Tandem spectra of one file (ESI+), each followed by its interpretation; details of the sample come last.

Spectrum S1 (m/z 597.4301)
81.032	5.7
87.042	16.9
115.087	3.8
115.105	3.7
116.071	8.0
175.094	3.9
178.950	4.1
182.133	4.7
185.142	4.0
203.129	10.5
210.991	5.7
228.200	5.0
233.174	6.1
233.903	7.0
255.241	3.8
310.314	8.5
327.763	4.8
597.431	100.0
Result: Tentative composition C32H62NaO8+. Another ion of the same compound would help confirm this. tR 8.7 min.

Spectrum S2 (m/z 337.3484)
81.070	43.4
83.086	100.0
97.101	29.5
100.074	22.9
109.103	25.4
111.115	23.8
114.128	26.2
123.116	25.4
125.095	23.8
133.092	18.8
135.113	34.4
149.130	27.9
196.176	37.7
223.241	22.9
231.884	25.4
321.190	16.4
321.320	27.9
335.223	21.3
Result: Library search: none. Formula: undetermined. Small ions: 123.116 C9H15+, 114.128 C7H16N+, 97.101 C7H13+, 83.086 C6H11+, 81.070 C6H9+. tR 8.7 min.

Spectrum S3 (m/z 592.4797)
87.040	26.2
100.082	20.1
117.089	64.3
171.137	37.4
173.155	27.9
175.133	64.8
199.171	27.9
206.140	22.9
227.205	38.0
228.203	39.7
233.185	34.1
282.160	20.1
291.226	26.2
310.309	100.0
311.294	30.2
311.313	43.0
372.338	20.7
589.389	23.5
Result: Tentative composition C32H66NO8+. A better scan would help confirm this. Much of the strong signal is not assigned to this ion. tR 8.7 min.

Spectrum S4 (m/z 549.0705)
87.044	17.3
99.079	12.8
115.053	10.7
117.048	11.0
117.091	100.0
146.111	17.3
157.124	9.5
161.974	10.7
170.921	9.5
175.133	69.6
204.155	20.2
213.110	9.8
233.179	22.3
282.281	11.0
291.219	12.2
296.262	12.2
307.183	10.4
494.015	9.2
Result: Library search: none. Formula: undetermined. Small ions: 115.053 C9H7+, 87.044 C4H7O2+. tR 8.7 min.

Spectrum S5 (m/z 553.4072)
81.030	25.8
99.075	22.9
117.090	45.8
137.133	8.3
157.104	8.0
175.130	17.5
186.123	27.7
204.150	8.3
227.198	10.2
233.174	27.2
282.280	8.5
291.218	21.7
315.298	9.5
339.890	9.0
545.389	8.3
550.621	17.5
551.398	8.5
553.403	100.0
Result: Tentative composition C30H58NaO7+. Another ion of the same compound would help confirm this. tR 8.7 min.

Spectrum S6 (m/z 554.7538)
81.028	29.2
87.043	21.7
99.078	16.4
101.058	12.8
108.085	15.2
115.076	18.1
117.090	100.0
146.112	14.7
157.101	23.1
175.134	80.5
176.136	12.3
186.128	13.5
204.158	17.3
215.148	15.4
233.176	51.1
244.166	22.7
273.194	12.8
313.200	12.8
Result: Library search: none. Formula: undetermined. Small ions: 157.101 C12H13+, 115.076 C6H11O2+. tR 8.8 min.

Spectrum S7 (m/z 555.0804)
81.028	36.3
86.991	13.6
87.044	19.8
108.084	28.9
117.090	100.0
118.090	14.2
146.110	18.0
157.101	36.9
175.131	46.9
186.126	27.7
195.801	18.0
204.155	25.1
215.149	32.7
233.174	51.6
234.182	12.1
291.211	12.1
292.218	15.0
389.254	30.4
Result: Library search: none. Formula: undetermined. Small ions: 157.101 C12H13+, 87.044 C4H7O2+. tR 8.8 min.

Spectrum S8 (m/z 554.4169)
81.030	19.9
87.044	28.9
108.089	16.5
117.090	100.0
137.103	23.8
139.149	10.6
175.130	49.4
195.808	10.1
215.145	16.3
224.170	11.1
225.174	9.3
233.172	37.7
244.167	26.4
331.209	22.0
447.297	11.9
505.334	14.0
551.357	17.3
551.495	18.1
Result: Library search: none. Formula: undetermined. Small ions: 87.044 C4H7O2+. tR 8.8 min.

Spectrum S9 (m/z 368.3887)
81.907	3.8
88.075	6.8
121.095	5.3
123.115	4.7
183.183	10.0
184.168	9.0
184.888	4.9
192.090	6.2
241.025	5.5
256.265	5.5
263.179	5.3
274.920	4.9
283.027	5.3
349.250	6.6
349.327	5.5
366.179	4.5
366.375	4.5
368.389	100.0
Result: Tentative composition C24H50NO+. A better scan would help confirm this. tR 8.9 min.

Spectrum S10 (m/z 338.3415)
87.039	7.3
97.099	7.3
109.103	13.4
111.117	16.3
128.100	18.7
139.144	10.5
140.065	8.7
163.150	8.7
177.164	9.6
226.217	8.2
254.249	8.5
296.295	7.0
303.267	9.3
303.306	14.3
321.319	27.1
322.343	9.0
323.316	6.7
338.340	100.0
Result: Ion formula C22H44NO+; adduct and structure open. tR 8.9 min.

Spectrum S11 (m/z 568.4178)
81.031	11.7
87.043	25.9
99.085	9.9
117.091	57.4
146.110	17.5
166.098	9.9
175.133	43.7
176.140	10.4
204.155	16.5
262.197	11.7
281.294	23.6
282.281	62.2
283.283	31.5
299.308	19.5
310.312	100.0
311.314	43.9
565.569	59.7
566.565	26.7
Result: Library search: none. Formula: undetermined. Small ions: 117.091 C6H13O2+, 87.043 C4H7O2+. tR 8.9 min.

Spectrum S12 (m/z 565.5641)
87.044	10.3 "C4H7O2+"
115.077	9.0
117.090	10.5 "C6H13O2+"
118.091	11.0
175.132	50.3
215.152	8.6
227.199	8.8 "C14H27O2+"
233.183	15.1
273.195	12.0
282.280	84.0 "C18H36NO+"
283.285	23.0
284.263	9.5
309.327	25.5 "C20H41N2+"
310.311	86.9 "C20H40NO+"
311.311	30.5
327.337	16.8 "C20H43N2O+"
562.371	8.8
565.568	100.0 "precursor"
Result: [M+H]+ of C36H72N2O2; probably N-[2-(hexadecanoylamino)ethyl]octadecanamide, CCCCCCCCCCCCCCCCCC(=O)NCCNC(=O)CCCCCCCCCCCCCCC or a near isomer. A better scan would help confirm this. tR 8.9 min.
Chance of each structure for C36H72N2O2 [M+H]+: N-[2-(hexadecanoylamino)ethyl]octadecanamide, CCCCCCCCCCCCCCCCCC(=O)NCCNC(=O)CCCCCCCCCCCCCCC 0.72 | none of these 0.28

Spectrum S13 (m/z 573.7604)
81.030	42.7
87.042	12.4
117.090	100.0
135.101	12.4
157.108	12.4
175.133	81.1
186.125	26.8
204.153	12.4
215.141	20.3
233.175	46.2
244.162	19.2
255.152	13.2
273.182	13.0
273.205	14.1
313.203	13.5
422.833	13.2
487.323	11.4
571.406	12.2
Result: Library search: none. Formula: undetermined. Small ions: 135.101 C6H15O3+. tR 8.9 min.

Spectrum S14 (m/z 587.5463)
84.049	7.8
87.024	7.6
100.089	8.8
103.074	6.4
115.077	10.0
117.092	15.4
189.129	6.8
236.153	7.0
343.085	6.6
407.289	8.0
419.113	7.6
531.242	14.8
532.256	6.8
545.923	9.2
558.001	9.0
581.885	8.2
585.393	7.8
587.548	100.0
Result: Tentative composition C36H72N2NaO2+. Another ion of the same compound would help confirm this. tR 9.0 min.

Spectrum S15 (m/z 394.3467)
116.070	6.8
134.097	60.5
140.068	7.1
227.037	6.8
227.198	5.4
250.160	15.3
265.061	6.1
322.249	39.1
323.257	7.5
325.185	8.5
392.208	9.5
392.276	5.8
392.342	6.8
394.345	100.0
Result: Ion formula C28H44N+; adduct and structure open. A better scan would help confirm this. tR 9.0 min.

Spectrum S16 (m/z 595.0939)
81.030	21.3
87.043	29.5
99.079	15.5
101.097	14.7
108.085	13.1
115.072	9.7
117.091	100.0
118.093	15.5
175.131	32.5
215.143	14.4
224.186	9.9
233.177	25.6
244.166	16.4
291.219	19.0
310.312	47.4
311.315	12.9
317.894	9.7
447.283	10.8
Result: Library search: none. Formula: undetermined. Small ions: 117.091 C6H13O2+, 87.043 C4H7O2+. tR 9.1 min.

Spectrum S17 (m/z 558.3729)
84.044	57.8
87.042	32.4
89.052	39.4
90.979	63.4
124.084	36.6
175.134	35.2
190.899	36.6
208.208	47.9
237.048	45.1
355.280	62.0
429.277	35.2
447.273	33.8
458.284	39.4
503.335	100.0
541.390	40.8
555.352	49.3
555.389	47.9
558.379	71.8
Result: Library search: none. Formula: undetermined. Small ions: 84.044 C4H6NO+. Commonly read as 84.044 (glutamate or glutamine fragment), though other structures fit. tR 9.1 min.

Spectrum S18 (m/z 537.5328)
81.069	6.7 "C6H9+"
87.045	16.4
100.076	7.4 "C5H10NO+"
165.084	8.8
176.137	6.5
198.907	10.5
233.148	6.7
281.294	11.1 "C18H37N2+"
282.278	100.0 "C18H36NO+"
283.285	21.2
284.297	9.9
285.006	12.0
299.298	13.7
336.807	8.2
471.335	7.6
486.337	6.9
527.667	6.1
537.532	50.2 "precursor"
Result: Tentative composition C34H69N2O2+. A better scan would help confirm this. tR 9.1 min.
Chance of each structure for C34H68N2O2 [M+H]+: N-[2-(hexadecanoylamino)ethyl]hexadecanamide, CCCCCCCCCCCCCCCC(=O)NCCNC(=O)CCCCCCCCCCCCCCC 0.27 | 2-hexyl-N-[2-(2-hexyldecanoylamino)ethyl]decanamide, CCCCCCCCC(CCCCCC)C(=O)NCCNC(=O)C(CCCCCC)CCCCCCCC 0.04 | none of these 0.69

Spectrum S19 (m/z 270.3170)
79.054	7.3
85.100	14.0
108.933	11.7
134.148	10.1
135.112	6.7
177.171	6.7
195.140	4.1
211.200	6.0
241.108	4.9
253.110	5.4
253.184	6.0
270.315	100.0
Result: Ion formula C18H40N+; adduct and structure open. A better scan would help confirm this. tR 9.1 min.

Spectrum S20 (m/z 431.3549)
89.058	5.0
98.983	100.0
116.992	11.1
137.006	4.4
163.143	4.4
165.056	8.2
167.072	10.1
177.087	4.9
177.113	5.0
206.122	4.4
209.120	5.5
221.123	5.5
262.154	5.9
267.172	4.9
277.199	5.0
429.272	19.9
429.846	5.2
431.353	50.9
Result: Tentative composition C28H47O3+. A better scan would help confirm this. Much of the strong signal is not assigned to this ion. tR 9.2 min.

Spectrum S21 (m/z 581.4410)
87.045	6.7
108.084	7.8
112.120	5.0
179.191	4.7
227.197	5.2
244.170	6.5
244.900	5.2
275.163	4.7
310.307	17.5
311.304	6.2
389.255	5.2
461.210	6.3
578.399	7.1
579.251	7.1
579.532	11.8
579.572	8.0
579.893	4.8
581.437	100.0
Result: Tentative composition C32H62NaO7+. A better scan would help confirm this. tR 9.2 min.

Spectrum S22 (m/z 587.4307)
87.050	6.1
101.094	11.9
108.087	33.9
117.090	100.0 "C6H13O2+"
118.096	12.9
119.095	6.3
146.109	9.9
157.127	6.7
175.132	42.3 "C9H19O3+"
176.135	8.8
182.977	6.0
191.136	5.6
204.152	9.4
233.175	18.8 "C12H25O4+"
319.132	5.8
349.262	8.5
558.008	11.6
585.242	6.3
Result: Tentative composition C36H59O6+. A better scan would help confirm this. tR 9.2 min.

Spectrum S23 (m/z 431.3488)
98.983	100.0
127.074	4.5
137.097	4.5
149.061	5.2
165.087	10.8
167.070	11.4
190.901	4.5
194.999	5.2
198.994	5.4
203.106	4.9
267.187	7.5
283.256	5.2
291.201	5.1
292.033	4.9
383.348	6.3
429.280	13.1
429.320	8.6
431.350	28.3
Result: Tentative composition C28H47O3+. A better scan would help confirm this. Much of the strong signal is not assigned to this ion. tR 9.2 min.

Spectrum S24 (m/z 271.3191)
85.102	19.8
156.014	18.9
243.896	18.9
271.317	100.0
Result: Tentative composition C18H40N+. What was isolated is the M+1 isotope of that ion. tR 9.3 min.

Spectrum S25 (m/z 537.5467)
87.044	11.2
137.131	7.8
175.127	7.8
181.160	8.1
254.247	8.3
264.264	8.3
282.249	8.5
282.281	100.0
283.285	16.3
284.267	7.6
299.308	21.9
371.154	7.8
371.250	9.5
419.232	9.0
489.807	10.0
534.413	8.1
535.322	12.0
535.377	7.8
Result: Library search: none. Formula: undetermined. Small ions: 87.044 C4H7O2+. tR 9.3 min.

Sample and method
Source: Homo sapiens
Mass spectrometer: maXis
Study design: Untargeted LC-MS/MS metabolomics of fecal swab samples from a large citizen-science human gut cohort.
Material: feces
Extract: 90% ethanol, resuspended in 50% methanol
Clinical group: healthy
Dataset: AmericanGut3K dataset
